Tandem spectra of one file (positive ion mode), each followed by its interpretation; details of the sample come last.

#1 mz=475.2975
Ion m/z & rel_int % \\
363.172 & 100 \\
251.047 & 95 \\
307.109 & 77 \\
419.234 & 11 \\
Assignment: [M+H]+ of C28H43O4P; best candidate, uncertain: bis(2,4-ditert-butylphenyl) hydrogen phosphate, CC(C)(C)c1ccc(OP(=O)(O)Oc2ccc(C(C)(C)C)cc2C(C)(C)C)c(C(C)(C)C)c1. Retention time: 5.9 min.
Ranked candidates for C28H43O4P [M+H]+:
0.59 bis(2,4-ditert-butylphenyl) hydrogen phosphate, CC(C)(C)c1ccc(OP(=O)(O)Oc2ccc(C(C)(C)C)cc2C(C)(C)C)c(C(C)(C)C)c1
0.41 not listed
Annotated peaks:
419.234: C24H36O4P+ loss of C4H8
363.172: C20H28O4P+
307.109: C16H20O4P+
251.047: C12H12O4P+

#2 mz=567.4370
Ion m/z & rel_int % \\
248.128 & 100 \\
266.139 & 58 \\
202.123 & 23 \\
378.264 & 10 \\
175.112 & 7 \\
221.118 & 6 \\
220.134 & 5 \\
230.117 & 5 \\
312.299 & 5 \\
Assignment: Best ion formula, uncertain: C32H59N2O6+. Retention time: 5.9 min.
Annotated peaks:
378.264: C22H36NO4+
266.139: C14H20NO4+
248.128: C14H18NO3+
230.117: C14H16NO2+
221.118: C13H17O3+
220.134: C13H18NO2+
202.123: C13H16NO+
175.112: C12H15O+

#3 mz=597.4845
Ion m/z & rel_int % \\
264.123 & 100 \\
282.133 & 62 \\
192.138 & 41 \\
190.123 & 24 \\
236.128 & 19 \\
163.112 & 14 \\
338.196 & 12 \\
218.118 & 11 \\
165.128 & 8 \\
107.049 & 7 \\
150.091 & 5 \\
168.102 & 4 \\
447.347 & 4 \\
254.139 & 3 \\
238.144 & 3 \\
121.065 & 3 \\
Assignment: Best ion formula, uncertain: C34H65N2O6+. Another ion of the same compound would help confirm this. Retention time: 6.1 min.
Annotated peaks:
282.133: C14H20NO5+
264.123: C14H18NO4+
236.128: C13H18NO3+
218.118: C13H16NO2+
192.138: C12H18NO+
190.123: C12H16NO+
168.102: C9H14NO2+
165.128: C11H17O+
163.112: C11H15O+
150.091: C9H12NO+
107.049: C7H7O+

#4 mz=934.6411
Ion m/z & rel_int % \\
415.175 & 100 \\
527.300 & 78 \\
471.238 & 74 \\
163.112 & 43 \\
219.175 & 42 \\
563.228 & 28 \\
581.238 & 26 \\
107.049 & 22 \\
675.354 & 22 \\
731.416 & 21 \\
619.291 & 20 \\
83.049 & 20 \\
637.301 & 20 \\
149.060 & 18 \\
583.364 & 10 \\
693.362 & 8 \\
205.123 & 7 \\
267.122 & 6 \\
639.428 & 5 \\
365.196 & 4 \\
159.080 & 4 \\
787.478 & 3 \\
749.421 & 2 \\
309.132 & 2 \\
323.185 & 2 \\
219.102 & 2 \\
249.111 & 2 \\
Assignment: Likely CC(C)(C)c1cc(CCC(=O)OCC(CO)(COC(=O)CCc2cc(C(C)(C)C)c(O)c(C(C)(C)C)c2)COC(=O)CCc2cc(C(C)(C)C)c(O)c(C(C)(C)C)c2)cc(C(C)(C)C)c1O (C56H84O10, [M+NH4]+). Retention time: 6.0 min.
Ranked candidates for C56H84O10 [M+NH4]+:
0.75 CC(C)(C)c1cc(CCC(=O)OCC(CO)(COC(=O)CCc2cc(C(C)(C)C)c(O)c(C(C)(C)C)c2)COC(=O)CCc2cc(C(C)(C)C)c(O)c(C(C)(C)C)c2)cc(C(C)(C)C)c1O
0.25 not listed
Annotated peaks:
693.362: C40H53O10+
637.301: C36H45O10+
583.364: C35H51O7+
581.238: C32H37O10+
527.300: C31H43O7+
471.238: C27H35O7+
415.175: C23H27O7+
365.196: C20H29O6+
267.122: C14H19O5+
219.175: C15H23O+ (*Cc1cc(C(C)(C)C)c(O)c(C(C)(C)C)c1)
205.123: C13H17O2+
163.112: C11H15O+
159.080: C11H11O+
149.060: C9H9O2+
107.049: C7H7O+ hydroxybenzyl
83.049: C5H7O+

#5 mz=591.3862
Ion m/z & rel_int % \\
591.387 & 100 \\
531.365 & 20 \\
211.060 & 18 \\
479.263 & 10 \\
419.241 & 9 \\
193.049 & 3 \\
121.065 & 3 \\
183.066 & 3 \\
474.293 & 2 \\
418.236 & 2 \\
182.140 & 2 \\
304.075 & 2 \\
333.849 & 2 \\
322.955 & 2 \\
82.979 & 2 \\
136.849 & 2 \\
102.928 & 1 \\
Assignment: Ion C32H56NaO8+, likely [M+Na]+ of C32H56O8; structure open. Retention time: 6.1 min.
Annotated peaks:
591.387: C32H56NaO8+ (precursor)
531.365: C30H52NaO6+ loss of C2H4O2
479.263: C24H40NaO8+
474.293: C26H43NaO6+•
419.241: C22H36NaO6+
211.060: C10H11O5+
193.049: C10H9O4+
183.066: C9H11O4+
121.065: C8H9O+

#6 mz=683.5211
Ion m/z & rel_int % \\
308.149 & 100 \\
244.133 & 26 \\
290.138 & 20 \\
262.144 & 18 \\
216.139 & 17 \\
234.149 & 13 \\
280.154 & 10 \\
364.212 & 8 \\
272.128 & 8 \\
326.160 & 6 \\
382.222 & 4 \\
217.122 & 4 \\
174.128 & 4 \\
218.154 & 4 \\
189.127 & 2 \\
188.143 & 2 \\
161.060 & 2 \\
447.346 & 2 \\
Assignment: Best ion formula, uncertain: C38H71N2O8+. Retention time: 6.1 min.
Annotated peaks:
382.222: C20H32NO6+
364.212: C20H30NO5+
326.160: C16H24NO6+
308.149: C16H22NO5+
290.138: C16H20NO4+
280.154: C15H22NO4+
272.128: C16H18NO3+
262.144: C15H20NO3+
244.133: C15H18NO2+
234.149: C14H20NO2+
217.122: C14H17O2+
216.139: C14H18NO+

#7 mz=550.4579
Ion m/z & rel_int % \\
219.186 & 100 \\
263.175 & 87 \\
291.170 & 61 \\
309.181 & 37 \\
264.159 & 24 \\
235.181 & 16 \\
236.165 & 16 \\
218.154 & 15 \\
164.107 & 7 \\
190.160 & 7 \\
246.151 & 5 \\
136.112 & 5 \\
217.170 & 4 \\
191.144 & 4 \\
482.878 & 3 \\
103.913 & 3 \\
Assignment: Ranked ion formulas (unconfirmed): C32H60N3O4+, score 0.45. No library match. Retention time: 5.9 min.

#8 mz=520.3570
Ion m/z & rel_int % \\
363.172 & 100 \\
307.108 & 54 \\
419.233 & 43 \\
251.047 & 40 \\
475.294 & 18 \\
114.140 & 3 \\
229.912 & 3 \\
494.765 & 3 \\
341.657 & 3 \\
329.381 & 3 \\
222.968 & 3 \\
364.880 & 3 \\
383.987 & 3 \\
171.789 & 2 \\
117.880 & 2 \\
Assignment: [M+NH4]+ of C30H47O4P; best candidate, uncertain: bis(2,4-ditert-butylphenyl) ethyl phosphate, CCOP(=O)(Oc1ccc(C(C)(C)C)cc1C(C)(C)C)Oc1ccc(C(C)(C)C)cc1C(C)(C)C. Retention time: 6.0 min.
Ranked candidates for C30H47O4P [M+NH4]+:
0.64 bis(2,4-ditert-butylphenyl) ethyl phosphate, CCOP(=O)(Oc1ccc(C(C)(C)C)cc1C(C)(C)C)Oc1ccc(C(C)(C)C)cc1C(C)(C)C
0.36 not listed
Annotated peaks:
419.233: C24H36O4P+
363.172: C20H28O4P+
307.108: C16H20O4P+
251.047: C12H12O4P+

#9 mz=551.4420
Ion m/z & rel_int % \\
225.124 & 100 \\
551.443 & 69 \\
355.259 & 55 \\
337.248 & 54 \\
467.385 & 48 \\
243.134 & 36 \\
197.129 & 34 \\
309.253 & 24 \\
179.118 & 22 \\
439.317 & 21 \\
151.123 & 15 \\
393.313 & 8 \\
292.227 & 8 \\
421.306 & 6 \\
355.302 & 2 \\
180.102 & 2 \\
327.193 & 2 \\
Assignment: Best ion formula, uncertain: C32H59N2O5+. Likely class: Carboxylic acids and derivatives. Retention time: 6.0 min.
Annotated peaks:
551.443: C32H59N2O5+ (precursor)
467.385: C27H51N2O4+ loss of C5H8O
439.317: C24H43N2O5+
421.306: C24H41N2O4+
393.313: C23H41N2O3+
355.259: C19H35N2O4+
337.248: C19H33N2O3+
309.253: C18H33N2O2+
292.227: C18H30NO2+
243.134: C11H19N2O4+
225.124: C11H17N2O3+
197.129: C10H17N2O2+
179.118: C10H15N2O+
151.123: C9H15N2+

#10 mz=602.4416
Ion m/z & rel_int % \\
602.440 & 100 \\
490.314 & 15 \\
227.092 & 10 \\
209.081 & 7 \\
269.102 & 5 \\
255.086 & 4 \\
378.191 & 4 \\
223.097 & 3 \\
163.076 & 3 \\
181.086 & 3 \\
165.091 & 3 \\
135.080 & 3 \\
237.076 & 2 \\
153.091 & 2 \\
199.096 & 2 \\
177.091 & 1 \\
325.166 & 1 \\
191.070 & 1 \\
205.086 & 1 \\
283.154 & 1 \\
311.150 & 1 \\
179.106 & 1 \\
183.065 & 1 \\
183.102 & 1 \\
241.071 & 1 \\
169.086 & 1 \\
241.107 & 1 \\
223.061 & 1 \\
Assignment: Best ion formula, uncertain: C34H61NNaO6+. This scan alone may not settle the call. Retention time: 6.1 min.
Annotated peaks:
602.440: C34H61NNaO6+ (precursor)
490.314: C26H45NNaO6+
378.191: C18H29NNaO6+
325.166: C17H25O6+
311.150: C16H23O6+
283.154: C15H23O5+
269.102: C13H17O6+
255.086: C12H15O6+
237.076: C12H13O5+
227.092: C11H15O5+
223.097: C12H15O4+
209.081: C11H13O4+
205.086: C12H13O3+
199.096: C10H15O4+
191.070: C11H11O3+
183.102: C10H15O3+
183.065: C9H11O4+
181.086: C10H13O3+
179.106: C11H15O2+
177.091: C11H13O2+
165.091: C10H13O2+
163.076: C10H11O2+
153.091: C9H13O2+
135.080: C9H11O+

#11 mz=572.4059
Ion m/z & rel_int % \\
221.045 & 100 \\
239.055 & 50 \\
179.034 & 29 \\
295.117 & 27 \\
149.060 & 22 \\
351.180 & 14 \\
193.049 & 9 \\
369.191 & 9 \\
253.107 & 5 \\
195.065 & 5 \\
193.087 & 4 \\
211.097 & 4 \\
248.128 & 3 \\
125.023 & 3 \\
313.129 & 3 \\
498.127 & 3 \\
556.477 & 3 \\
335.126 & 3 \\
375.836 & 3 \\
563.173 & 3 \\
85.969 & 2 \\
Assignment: Ranked ion formulas (unconfirmed): C31H59NO6P+, score 0.29. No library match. Retention time: 6.0 min.

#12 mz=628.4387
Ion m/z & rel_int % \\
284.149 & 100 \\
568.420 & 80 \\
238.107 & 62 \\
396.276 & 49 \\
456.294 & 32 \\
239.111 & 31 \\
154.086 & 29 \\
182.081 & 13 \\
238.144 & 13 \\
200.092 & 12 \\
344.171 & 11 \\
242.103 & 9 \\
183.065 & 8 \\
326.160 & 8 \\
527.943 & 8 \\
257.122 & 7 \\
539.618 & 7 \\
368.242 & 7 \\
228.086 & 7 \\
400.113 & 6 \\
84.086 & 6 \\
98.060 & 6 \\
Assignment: Best ion formula, uncertain: C34H62NO9+. This scan alone may not settle the call. Retention time: 5.9 min.
Annotated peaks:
568.420: C32H58NO7+ loss of C2H4O2
456.294: C24H42NO7+
396.276: C22H38NO5+
368.242: C20H34NO5+
344.171: C16H26NO7+
326.160: C16H24NO6+
284.149: C14H22NO5+
257.122: C9H21O8+
242.103: C11H16NO5+
239.111: C9H19O7+
238.144: C13H20NO3+
238.107: C12H16NO4+
228.086: C10H14NO5+
200.092: C9H14NO4+
183.065: C9H11O4+
182.081: C9H12NO3+
154.086: C8H12NO2+
98.060: C5H8NO+

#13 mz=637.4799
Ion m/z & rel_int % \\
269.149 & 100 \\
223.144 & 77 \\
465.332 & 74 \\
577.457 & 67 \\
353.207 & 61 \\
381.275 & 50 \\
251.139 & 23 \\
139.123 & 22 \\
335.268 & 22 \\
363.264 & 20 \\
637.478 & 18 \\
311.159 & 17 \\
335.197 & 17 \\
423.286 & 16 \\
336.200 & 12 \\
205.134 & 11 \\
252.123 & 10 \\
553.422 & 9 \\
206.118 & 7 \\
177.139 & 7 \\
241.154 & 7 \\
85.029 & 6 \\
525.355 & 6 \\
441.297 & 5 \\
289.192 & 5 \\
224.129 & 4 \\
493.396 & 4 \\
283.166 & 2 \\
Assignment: Ion C36H65N2O7+, likely [M+H]+ of C36H64N2O7; structure open. Another ion of the same compound would help confirm this. Retention time: 5.9 min.
Annotated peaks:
637.478: C36H65N2O7+ (precursor)
577.457: C34H61N2O5+ loss of C2H4O2
553.422: C31H57N2O6+ loss of C5H8O
525.355: C28H49N2O7+
465.332: C26H45N2O5+
441.297: C23H41N2O6+
423.286: C23H39N2O5+
381.275: C21H37N2O4+
363.264: C21H35N2O3+
353.207: C18H29N2O5+
336.200: C15H30NO7+
335.268: C20H35N2O2+
335.197: C18H27N2O4+
311.159: C15H23N2O5+
289.192: C17H25N2O2+
269.149: C13H21N2O4+
252.123: C13H18NO4+
251.139: C13H19N2O3+
241.154: C12H21N2O3+
224.129: C12H18NO3+
223.144: C12H19N2O2+
206.118: C12H16NO2+
205.134: C12H17N2O+
177.139: C11H17N2+
139.123: C8H15N2+
85.029: C4H5O2+

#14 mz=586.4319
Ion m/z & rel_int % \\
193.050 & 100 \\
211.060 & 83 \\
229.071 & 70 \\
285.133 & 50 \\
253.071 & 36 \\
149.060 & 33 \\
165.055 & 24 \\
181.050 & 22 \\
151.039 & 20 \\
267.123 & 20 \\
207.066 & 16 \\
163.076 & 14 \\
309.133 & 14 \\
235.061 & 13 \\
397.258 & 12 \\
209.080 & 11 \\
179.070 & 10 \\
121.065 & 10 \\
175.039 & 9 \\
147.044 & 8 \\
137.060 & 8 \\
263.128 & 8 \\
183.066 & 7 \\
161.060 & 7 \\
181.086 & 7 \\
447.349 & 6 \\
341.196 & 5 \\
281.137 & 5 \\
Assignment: Ion C32H60NO8+, likely [M+NH4]+ of C32H56O8; structure open. Retention time: 6.0 min.
Annotated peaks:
397.258: C22H37O6+
341.196: C18H29O6+
309.133: C16H21O6+
285.133: C14H21O6+
281.137: C15H21O5+
267.123: C14H19O5+
263.128: C15H19O4+
253.071: C12H13O6+
235.061: C12H11O5+
229.071: C10H13O6+
211.060: C10H11O5+
209.080: C11H13O4+
207.066: C11H11O4+
193.050: C10H9O4+
183.066: C9H11O4+
181.086: C10H13O3+
181.050: C9H9O4+
179.070: C10H11O3+
175.039: C10H7O3+
165.055: C9H9O3+
163.076: C10H11O2+
161.060: C10H9O2+
151.039: C8H7O3+
149.060: C9H9O2+
147.044: C9H7O2+
137.060: C8H9O2+
121.065: C8H9O+

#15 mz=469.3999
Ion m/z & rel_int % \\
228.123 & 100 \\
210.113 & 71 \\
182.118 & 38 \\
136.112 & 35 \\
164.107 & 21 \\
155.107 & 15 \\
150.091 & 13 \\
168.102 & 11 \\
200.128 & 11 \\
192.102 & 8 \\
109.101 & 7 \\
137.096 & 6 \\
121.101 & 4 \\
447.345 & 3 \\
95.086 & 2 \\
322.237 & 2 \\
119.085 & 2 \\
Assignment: Best ion formula, uncertain: C27H53N2O4+. Another ion of the same compound would help confirm this. Retention time: 5.9 min.
Annotated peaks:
228.123: C11H18NO4+
210.113: C11H16NO3+
200.128: C10H18NO3+
192.102: C11H14NO2+
182.118: C10H16NO2+
168.102: C9H14NO2+
164.107: C10H14NO+
155.107: C9H15O2+
150.091: C9H12NO+
137.096: C9H13O+
136.112: C9H14N+
109.101: C8H13+

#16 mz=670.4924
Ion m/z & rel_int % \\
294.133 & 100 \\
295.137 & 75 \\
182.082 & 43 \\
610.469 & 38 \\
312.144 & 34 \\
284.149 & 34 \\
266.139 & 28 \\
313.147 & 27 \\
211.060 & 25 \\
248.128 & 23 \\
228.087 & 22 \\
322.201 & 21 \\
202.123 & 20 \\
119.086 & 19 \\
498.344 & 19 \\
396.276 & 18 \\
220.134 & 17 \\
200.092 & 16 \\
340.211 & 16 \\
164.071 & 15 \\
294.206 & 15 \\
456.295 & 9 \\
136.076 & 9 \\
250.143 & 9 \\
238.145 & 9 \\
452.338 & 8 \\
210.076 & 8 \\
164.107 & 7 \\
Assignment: Precursor loses C2H4O2 to 610.469. Low-mass fragments fit 119.086 C9H11+. Ranked ion formulas (unconfirmed): C37H68NO9+, score 0.16. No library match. Retention time: 6.0 min.

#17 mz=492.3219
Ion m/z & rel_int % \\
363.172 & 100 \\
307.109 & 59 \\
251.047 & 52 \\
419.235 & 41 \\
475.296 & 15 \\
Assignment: [M+NH4]+ of C28H43O4P; best candidate, uncertain: bis(2,4-ditert-butylphenyl) hydrogen phosphate, CC(C)(C)c1ccc(OP(=O)(O)Oc2ccc(C(C)(C)C)cc2C(C)(C)C)c(C(C)(C)C)c1. Retention time: 5.9 min.
Ranked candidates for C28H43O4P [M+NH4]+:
0.64 bis(2,4-ditert-butylphenyl) hydrogen phosphate, CC(C)(C)c1ccc(OP(=O)(O)Oc2ccc(C(C)(C)C)cc2C(C)(C)C)c(C(C)(C)C)c1
0.04 bis(2,6-ditert-butylphenyl) hydrogen phosphate, CC(C)(C)c1cccc(C(C)(C)C)c1OP(=O)(O)Oc1c(C(C)(C)C)cccc1C(C)(C)C
0.03 bis(3,5-ditert-butylphenyl) hydrogen phosphate, CC(C)(C)c1cc(OP(=O)(O)Oc2cc(C(C)(C)C)cc(C(C)(C)C)c2)cc(C(C)(C)C)c1
0.29 not listed
Annotated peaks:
475.296: C28H44O4P+ loss of NH3
419.235: C24H36O4P+ loss of C4H11N
363.172: C20H28O4P+
307.109: C16H20O4P+
251.047: C12H12O4P+

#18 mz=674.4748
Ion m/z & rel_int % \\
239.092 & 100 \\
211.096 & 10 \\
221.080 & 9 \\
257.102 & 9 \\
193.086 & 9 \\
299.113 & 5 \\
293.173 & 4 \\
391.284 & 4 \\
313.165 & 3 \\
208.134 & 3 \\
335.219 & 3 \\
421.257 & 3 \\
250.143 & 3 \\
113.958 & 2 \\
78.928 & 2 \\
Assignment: Ranked ion formulas (unconfirmed): C34H70NNaO8P+, score 0.22; C38H64N3O7+, score 0.08. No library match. Retention time: 6.0 min.

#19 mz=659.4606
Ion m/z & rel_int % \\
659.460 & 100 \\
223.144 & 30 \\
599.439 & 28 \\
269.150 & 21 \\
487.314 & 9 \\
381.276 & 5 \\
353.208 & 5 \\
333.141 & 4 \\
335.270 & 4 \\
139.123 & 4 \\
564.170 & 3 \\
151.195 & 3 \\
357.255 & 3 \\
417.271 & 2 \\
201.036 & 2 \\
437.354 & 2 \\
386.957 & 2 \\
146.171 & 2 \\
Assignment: Ion C36H64N2NaO7+, likely [M+Na]+ of C36H64N2O7; structure open. This scan alone may not settle the call. Retention time: 6.0 min.
Annotated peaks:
659.460: C36H64N2NaO7+ (precursor)
599.439: C34H60N2NaO5+ loss of C2H4O2
487.314: C26H44N2NaO5+
417.271: C22H38N2NaO4+
223.144: C12H19N2O2+
201.036: C6H10NaO6+
139.123: C8H15N2+

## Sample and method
Acquired on: Q-Exactive
Run type: blank
Study: Corn Time Laps II
Accession: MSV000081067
